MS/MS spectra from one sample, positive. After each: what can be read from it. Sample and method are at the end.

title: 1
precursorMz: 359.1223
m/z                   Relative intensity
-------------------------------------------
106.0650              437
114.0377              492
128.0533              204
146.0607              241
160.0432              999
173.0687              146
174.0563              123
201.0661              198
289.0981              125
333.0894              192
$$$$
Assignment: Low-mass fragments fit 106.0650 C7H8N+. Formula: undetermined. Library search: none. tR 4.2 min.

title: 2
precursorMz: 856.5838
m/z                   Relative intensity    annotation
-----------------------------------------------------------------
146.9815              58                    C2H5NaO4P+
184.0740              216
385.2735              229                   C25H37O3+
386.2780              68
669.4885              999
670.4907              506
671.4943              116
673.5181              117
797.5101              102                   C45H75NaO8P+
856.5836              158                   precursor
$$$$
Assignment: A weak lead: PC 40:6, C48H84NO8P, [M+Na]+. This scan alone may not settle the call. tR 9.7 min.

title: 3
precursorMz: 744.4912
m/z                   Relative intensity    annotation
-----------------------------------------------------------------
164.0080              129                   C2H8NNaO4P+
184.0738              999
185.0795              59
359.2588              482                   C23H35O3+
360.2621              61
390.2719              82
607.5268              95
608.5106              65
701.4496              200
744.4979              209                   precursor
$$$$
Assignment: Tentative composition C41H72NNaO7P+. Another ion of the same compound would help confirm this. tR 11.3 min.

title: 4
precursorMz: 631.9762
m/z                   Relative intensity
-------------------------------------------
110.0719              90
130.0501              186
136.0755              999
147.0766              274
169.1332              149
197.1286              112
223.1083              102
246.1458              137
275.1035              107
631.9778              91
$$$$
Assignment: Low-mass fragments fit 147.0766 C5H11N2O3+, 136.0755 C8H10NO+, 130.0501 C5H8NO3+. Often a marker: 136.0755 (tyrosine immonium); isomers are possible. Formula: undetermined. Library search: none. tR 4.0 min.

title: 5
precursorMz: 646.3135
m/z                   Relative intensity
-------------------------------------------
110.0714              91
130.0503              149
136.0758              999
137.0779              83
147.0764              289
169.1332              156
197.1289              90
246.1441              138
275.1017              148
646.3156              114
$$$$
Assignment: Low-mass fragments fit 147.0764 C5H11N2O3+, 136.0758 C8H10NO+, 130.0503 C5H8NO3+, 110.0714 C5H8N3+. Often a marker: 136.0758 (tyrosine immonium); isomers are possible. Formula: undetermined. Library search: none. tR 4.1 min.

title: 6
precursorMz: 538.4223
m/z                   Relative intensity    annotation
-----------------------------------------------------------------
86.0966               70                    C5H12N+
104.1070              999                   C5H14NO+
105.1097              68
125.0010              152
166.0649              40
184.0737              867
185.0776              49
520.4124              37
536.4088              36
538.4249              971                   precursor
$$$$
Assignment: A weak lead: LPC O-20:0, C28H60NO6P, [M+H]+. tR 8.5 min.

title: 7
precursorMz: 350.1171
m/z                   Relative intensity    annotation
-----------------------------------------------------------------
106.0656              543                   C7H8N+
114.0374              682                   C5H8NS+
118.0647              77                    C8H8N+
142.0318              84                    C6H8NOS+
146.0585              122
160.0422              999                   C6H10NO2S+
173.0699              92
189.0697              131
201.0661              111                   C11H9N2O2+
213.0659              96                    C12H9N2O2+
$$$$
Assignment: Likely Ampicillin, CC1(C)SC2C(NC(=O)C(N)c3ccccc3)C(=O)N2C1C(=O)O or a close isomer (C16H19N3O4S, [M+H]+). Class: Lactams. tR 4.6 min.
Possible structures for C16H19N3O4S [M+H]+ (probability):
  0.89 Ampicillin, CC1(C)SC2C(NC(=O)C(N)c3ccccc3)C(=O)N2C1C(=O)O
  0.11 none of these

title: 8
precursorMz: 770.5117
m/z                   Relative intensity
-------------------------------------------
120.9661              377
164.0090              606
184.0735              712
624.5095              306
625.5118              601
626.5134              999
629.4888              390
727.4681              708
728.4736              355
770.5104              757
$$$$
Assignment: Formula: undetermined. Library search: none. tR 11.5 min.

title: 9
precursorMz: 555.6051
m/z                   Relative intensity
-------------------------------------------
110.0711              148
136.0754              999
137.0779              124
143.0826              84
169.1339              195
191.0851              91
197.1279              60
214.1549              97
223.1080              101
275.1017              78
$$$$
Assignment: Low-mass fragments fit 169.1339 C9H17N2O+, 136.0754 C8H10NO+, 110.0711 C5H8N3+. Often a marker: 136.0754 (tyrosine immonium); isomers are possible. Formula: undetermined. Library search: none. tR 4.0 min.

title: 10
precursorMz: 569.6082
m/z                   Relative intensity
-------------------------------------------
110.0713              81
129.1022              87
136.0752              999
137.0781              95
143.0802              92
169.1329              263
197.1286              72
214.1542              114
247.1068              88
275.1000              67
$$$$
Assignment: Low-mass fragments fit 129.1022 C6H13N2O+, 110.0713 C5H8N3+. Formula: undetermined. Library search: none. tR 4.1 min.

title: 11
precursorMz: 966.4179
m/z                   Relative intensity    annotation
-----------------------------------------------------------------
211.1452              165
285.1930              999
286.1930              150
323.0541              169
436.1367              125
654.2380              153
682.2316              630
683.2336              226
949.3907              128                   C41H61N10O12S2+
966.4177              721                   precursor
$$$$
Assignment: C41H64N11O12S2+; most likely C41H63N11O12S2 as [M+H]+. No structure assigned. Class: Polypeptides. tR 3.8 min.
Possible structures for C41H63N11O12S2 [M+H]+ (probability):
  0.44 CCC(C)C1NC(=O)C(Cc2ccc(O)cc2)NC(=O)C(N)CSSCC(C(=O)N2CCCC2C(=O)NC(C(=O)NCC(N)=O)C(C)CC)NC(=O)C(CC(N)=O)NC(=O)C(CO)NC1=O
  0.18 CCC(C)C1NC(=O)C(Cc2ccc(O)cc2)NC(=O)C(N)CSSCC(C(=O)N2CCCC2C(=O)NC(CC(C)C)C(=O)NCC(N)=O)NC(=O)C(CC(N)=O)NC(=O)C(CO)NC1=O
  0.38 none of these

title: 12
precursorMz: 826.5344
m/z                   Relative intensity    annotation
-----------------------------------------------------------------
146.9822              405                   C2H5NaO4P+
184.0738              555
621.4921              184                   C44H63NO+•
643.4691              999
644.4733              431
645.4733              91
767.4631              687                   C43H69NaO8P+
768.4647              444
769.4686              121
826.5329              747                   precursor
$$$$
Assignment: C46H78NNaO8P+; most likely C46H78NO8P as [M+Na]+. No structure assigned. This scan alone may not settle the call. tR 11.5 min.

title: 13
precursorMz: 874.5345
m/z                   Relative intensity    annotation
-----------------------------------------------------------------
146.9808              88
184.0734              200
385.2730              82
398.2687              59                    C25H36NO3+
691.4695              179
692.4768              90                    C41H68NNaO4P+
695.5043              999                   C47H67O4+
815.4619              109                   C47H69NaO8P+
816.4643              64
874.5353              169                   precursor
$$$$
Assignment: Likely the lipid PC 42:11 (C50H78NO8P, [M+Na]+). This scan alone may not settle the call. tR 9.9 min.

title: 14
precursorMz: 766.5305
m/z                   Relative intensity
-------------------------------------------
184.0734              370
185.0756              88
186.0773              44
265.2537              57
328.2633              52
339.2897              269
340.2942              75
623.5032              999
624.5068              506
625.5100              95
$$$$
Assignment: Tentative composition C43H75NO8P+. The selected precursor is its M+2 isotope peak. tR 10.8 min.

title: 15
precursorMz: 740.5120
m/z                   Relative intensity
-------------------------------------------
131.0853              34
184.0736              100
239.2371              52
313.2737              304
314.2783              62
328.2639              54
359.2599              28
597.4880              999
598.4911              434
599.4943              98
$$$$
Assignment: The ion is C41H73NO8P+. Class: Glycerophospholipids. The selected precursor is its M+2 isotope peak. tR 10.5 min.

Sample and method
Source given for the study: food metagenome
Acquired on: maXis
Extract: ethanol
Material: food and beverage
Method: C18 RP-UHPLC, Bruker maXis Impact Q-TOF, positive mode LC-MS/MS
Study: Global Foodomics dataset 3500
Tags: food
Repository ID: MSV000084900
